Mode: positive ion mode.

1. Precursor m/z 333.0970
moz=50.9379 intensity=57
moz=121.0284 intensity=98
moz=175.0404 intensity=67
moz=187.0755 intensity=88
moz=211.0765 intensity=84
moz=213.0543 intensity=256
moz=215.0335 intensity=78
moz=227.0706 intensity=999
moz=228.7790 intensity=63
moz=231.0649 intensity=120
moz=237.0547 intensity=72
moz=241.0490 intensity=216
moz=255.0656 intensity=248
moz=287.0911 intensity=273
Peaks explained: 287.0911 C16H15O5+, 255.0656 C15H11O4+, 227.0706 C14H11O3+, 213.0543 C13H9O3+. Likely COC(=O)CC1CC23OC2(C(=O)c2c(O)cccc2C3=O)C(C)O1 or a close isomer (C17H16O7, [M+H]+). Confidence 0.76. Elutes at 457 s.
Structure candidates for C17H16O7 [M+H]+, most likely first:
- COC(=O)CC1CC23OC2(C(=O)c2c(O)cccc2C3=O)C(C)O1: 0.41
- COC(=O)CC1OC(C)C2=C(O)c3c(O)cccc3C(=O)C23OC13: 0.10
- something else: 0.49

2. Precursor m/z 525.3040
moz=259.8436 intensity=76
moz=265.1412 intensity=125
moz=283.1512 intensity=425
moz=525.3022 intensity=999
Best ion formula, uncertain: C26H46NaO9+. Confidence 0.85. Elutes at 489 s.

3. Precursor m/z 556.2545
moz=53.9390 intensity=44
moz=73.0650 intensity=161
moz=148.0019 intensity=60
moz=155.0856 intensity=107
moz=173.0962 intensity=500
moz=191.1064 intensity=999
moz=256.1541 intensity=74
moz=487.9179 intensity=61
Assigned ions: 191.1064 C12H15O2+, 173.0962 C12H13O+. Ion C30H38NO9+, likely [M+NH4]+ of C30H34O9; structure open. Confidence 0.72. Elutes at 537 s.

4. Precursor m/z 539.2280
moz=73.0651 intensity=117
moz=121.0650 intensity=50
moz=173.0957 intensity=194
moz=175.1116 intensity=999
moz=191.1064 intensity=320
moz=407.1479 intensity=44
Main product ions: 191.1064 C12H15O2+, 175.1116 C12H15O+. Ion C30H35O9+, likely [M+H]+ of C30H34O9; structure open. Confidence 0.75. Elutes at 538 s.

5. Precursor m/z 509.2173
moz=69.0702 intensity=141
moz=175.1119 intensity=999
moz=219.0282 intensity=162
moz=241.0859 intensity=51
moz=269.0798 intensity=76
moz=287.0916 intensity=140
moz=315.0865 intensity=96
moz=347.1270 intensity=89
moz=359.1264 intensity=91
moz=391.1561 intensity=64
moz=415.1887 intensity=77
Best ion formula, uncertain: C29H33O8+. Confidence 0.56. Elutes at 563 s.

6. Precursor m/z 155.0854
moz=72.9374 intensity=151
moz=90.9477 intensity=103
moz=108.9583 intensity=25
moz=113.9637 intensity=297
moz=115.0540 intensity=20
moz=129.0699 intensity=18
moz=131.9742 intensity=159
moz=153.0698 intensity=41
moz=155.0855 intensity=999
Composition C12H11+; not identified further. Another ion of the same compound would help confirm this. Elutes at 575 s.

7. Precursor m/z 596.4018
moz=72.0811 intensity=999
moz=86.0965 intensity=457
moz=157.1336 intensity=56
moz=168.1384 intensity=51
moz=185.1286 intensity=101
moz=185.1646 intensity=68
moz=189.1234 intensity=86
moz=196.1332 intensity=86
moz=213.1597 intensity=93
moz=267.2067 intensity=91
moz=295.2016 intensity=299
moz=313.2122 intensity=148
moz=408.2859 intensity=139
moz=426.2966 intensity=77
Tentatively Isariin B, CCCCCCC1CC(=O)NCC(=O)NC(C(C)C)C(=O)NC(CC(C)C)C(=O)NC(C)C(=O)NC(C(C)C)C(=O)O1 or a related isomer (C30H53N5O7, [M+H]+). Likely class: Peptidomimetics. Confidence 0.51. Elutes at 611 s.
Structure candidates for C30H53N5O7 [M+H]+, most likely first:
- Isariin B, CCCCCCC1CC(=O)NCC(=O)NC(C(C)C)C(=O)NC(CC(C)C)C(=O)NC(C)C(=O)NC(C(C)C)C(=O)O1: 0.29
- CCCCC(C)C1CC(=O)NCC(=O)NC(C(C)C)C(=O)NC(CC(C)C)C(=O)NC(C)C(=O)NC(C(C)C)C(=O)O1: 0.19
- something else: 0.52

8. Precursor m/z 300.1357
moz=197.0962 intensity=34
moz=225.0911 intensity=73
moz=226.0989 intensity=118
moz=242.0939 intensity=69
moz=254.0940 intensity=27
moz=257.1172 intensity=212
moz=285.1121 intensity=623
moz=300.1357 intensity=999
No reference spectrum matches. Ranked ion formulas (unconfirmed): C14H23NO4P+ (score 0.32, explains 82%). Elutes at 621 s.

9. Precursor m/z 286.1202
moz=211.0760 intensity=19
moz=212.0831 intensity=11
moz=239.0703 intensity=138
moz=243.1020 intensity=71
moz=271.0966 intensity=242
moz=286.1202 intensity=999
Reads as metal adduct ion. Confidence 0.63. Elutes at 622 s.

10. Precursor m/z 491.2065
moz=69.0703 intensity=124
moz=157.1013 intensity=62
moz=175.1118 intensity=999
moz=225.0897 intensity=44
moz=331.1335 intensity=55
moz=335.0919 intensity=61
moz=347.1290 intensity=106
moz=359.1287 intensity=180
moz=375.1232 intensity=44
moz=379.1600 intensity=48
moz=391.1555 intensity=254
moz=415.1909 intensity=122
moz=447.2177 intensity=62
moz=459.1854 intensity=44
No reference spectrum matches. No confident formula. By mass alone: 157.1013 C12H13+, 69.0703 C5H9+. Elutes at 654 s.

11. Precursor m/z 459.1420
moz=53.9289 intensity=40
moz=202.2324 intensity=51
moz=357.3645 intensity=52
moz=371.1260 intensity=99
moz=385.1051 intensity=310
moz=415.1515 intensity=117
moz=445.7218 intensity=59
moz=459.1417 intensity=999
Peaks explained: 415.1515 C24H24NaO5+, 385.1051 C22H18NaO5+, 371.1260 C22H20NaO4+. Best ion formula, uncertain: C25H24NaO7+. Confidence 0.74. Elutes at 656 s.

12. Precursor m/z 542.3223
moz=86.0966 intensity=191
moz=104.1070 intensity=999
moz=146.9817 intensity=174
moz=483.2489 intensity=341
Ion C26H50NNaO7P+, likely [M+Na]+ of C26H50NO7P; structure open. Likely class: Glycerophospholipids. Confidence 0.97. Elutes at 676 s.

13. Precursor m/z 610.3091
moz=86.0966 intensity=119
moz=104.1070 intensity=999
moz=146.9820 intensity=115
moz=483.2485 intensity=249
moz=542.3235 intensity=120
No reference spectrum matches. No confident formula. By mass alone: 104.1070 C5H14NO+, 86.0966 C5H12N+. Elutes at 678 s.

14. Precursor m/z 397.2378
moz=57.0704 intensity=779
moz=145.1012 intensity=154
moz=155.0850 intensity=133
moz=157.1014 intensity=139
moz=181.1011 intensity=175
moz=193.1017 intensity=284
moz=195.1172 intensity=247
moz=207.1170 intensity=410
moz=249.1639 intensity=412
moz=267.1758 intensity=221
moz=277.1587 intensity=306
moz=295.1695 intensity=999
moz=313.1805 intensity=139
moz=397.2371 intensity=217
Fragments: 295.1695 C20H23O2+, 277.1587 C20H21O+, 249.1639 C19H21+, 207.1170 C16H15+, 193.1017 C15H13+, 57.0704 C4H9+. Best ion formula, uncertain: C25H33O4+. Confidence 0.69. Elutes at 686 s.

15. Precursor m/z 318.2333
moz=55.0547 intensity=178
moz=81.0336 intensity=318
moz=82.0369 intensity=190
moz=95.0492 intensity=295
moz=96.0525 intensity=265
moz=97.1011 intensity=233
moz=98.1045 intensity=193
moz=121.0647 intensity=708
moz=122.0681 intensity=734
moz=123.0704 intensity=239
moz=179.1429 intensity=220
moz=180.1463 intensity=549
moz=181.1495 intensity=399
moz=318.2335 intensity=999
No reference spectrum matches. No confident formula. By mass alone: 97.1011 C7H13+, 95.0492 C6H7O+, 81.0336 C5H5O+, 55.0547 C4H7+. Elutes at 723 s.

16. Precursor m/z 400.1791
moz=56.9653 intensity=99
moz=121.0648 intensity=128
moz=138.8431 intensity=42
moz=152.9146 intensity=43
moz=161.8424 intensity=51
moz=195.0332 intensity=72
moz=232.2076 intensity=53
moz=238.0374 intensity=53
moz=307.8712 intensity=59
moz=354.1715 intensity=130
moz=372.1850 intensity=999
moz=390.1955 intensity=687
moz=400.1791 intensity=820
Assigned ions: 238.0374 C10H9ClN3O2+, 121.0648 C8H9O+. Best ion formula, uncertain: C22H27ClN3O2+. Elutes at 727 s.

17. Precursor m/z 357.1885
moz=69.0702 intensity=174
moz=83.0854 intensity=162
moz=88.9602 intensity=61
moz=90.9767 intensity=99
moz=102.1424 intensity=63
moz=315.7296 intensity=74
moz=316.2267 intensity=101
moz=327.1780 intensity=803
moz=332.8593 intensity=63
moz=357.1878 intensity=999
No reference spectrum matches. Ranked ion formulas (unconfirmed): C22H29O2S+ (score 0.59, explains 51%); C16H30NaO7+ (score 0.12, explains 51%). Losses from the precursor: CH2O to 327.1780. By mass alone: 83.0854 C6H11+, 69.0702 C5H9+. Elutes at 728 s.

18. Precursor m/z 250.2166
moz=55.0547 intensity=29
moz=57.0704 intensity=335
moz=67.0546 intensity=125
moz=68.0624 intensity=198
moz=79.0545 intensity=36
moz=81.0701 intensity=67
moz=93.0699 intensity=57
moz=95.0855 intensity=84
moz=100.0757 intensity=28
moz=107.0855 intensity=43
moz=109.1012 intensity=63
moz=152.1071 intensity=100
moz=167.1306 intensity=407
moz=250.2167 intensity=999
Fragments: 152.1071 C9H14NO+, 95.0855 C7H11+, 67.0546 C5H7+, 57.0704 C4H9+. A weak lead: FA 12:3 amide of isobutylamine, C16H27NO, [M+H]+. Confidence 0.65. Elutes at 729 s.

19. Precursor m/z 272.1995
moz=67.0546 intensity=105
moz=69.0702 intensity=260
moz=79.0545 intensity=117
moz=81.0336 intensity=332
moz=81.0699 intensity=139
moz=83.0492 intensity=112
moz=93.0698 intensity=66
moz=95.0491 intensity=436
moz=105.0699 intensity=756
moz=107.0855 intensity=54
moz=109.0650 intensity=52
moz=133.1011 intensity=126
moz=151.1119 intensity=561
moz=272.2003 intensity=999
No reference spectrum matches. No confident formula. By mass alone: 151.1119 C10H15O+, 105.0699 C8H9+, 95.0491 C6H7O+, 81.0336 C5H5O+, 69.0702 C5H9+. Elutes at 729 s.

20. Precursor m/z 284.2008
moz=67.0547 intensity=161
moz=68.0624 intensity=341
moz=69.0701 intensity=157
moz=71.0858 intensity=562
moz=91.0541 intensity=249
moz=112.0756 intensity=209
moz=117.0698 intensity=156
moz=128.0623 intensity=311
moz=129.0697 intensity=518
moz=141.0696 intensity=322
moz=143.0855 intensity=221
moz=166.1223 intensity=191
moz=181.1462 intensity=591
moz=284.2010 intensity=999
Probably FA 14:7 amide of isoamylamine, C19H25NO, as [M+H]+. Confidence 0.78. Elutes at 737 s.

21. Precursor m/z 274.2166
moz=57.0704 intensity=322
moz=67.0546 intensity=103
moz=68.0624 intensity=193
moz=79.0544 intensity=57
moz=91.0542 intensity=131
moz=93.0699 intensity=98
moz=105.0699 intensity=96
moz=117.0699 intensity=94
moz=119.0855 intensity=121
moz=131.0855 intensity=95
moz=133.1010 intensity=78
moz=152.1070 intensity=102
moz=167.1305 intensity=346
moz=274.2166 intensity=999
Main product ions: 119.0855 C9H11+, 91.0542 C7H7+, 67.0546 C5H7+, 57.0704 C4H9+. A weak lead: FA 14:5 amide of isobutylamine, C18H27NO, [M+H]+. Confidence 0.69. Elutes at 742 s.

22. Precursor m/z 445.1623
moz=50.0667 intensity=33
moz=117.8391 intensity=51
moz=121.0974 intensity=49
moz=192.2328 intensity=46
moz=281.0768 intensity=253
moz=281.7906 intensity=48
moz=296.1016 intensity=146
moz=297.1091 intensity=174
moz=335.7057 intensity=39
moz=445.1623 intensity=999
Best ion formula, uncertain: C25H26NaO6+. This scan alone may not settle the call. Elutes at 752 s.

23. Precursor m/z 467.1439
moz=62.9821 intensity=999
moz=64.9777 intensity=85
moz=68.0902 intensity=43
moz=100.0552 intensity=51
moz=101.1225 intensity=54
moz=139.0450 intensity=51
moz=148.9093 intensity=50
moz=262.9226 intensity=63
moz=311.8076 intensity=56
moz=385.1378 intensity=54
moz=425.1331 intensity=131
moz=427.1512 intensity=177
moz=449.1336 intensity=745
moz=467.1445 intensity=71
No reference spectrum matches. No confident formula. Losses from the precursor: H2O to 449.1336, C2H2O to 425.1331. Elutes at 756 s.

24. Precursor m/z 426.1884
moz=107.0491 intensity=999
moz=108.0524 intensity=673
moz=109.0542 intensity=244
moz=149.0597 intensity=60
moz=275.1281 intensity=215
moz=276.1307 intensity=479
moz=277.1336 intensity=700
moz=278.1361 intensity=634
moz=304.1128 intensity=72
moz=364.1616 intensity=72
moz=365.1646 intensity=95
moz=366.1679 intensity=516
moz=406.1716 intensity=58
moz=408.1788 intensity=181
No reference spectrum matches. No confident formula. Losses from the precursor: H2O to 408.1788, C2H4O2 to 366.1679. By mass alone: 107.0491 C7H7O+. Elutes at 794 s.

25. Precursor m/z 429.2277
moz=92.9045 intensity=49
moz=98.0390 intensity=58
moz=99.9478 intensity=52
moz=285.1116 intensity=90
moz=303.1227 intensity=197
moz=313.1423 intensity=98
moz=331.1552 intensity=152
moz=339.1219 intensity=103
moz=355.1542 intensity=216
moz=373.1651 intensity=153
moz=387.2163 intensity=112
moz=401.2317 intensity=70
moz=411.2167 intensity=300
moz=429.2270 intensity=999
Peaks explained: 411.2167 C25H31O5+, 373.1651 C21H25O6+, 355.1542 C21H23O5+, 303.1227 C17H19O5+. Best ion formula, uncertain: C25H33O6+. Confidence 0.73. Elutes at 852 s.

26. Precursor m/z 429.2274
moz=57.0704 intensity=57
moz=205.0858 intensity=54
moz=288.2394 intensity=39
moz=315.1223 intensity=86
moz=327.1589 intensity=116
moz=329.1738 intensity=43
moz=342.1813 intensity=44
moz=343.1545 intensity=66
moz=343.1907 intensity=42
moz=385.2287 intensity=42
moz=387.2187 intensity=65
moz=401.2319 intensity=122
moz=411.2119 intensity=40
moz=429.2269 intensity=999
Best ion formula, uncertain: C25H33O6+. Confidence 0.85. Elutes at 920 s.

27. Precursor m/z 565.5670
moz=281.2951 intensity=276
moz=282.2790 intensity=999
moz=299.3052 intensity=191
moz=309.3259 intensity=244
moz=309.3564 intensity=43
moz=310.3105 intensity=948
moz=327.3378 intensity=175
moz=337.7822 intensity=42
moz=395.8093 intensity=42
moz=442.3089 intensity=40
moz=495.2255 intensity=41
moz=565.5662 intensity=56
Likely N-[2-(hexadecanoylamino)ethyl]octadecanamide, CCCCCCCCCCCCCCCCCC(=O)NCCNC(=O)CCCCCCCCCCCCCCC or a close isomer (C36H72N2O2, [M+H]+). Likely class: Fatty Acyls. Confidence 0.73. Elutes at 1111 s.
Structure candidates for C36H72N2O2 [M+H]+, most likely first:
- N-[2-(hexadecanoylamino)ethyl]octadecanamide, CCCCCCCCCCCCCCCCCC(=O)NCCNC(=O)CCCCCCCCCCCCCCC: 0.73
- something else: 0.27

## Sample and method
Acquired on: Q Exactive
Study design: A library of natural product samples arranged in multi-well plates was profiled by LC-MS/MS in positive mode on a Q Exactive for GNPS spectral library building. No treatment comparison is designed.
Preparation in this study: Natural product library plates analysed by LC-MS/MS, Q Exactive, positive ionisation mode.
Method: Q Exactive, positive mode
Material: natural product library plate
Project: NIH NPAC ACONN Natural Products - Q-Exactive - Positive
Tags: Natural Products
MassIVE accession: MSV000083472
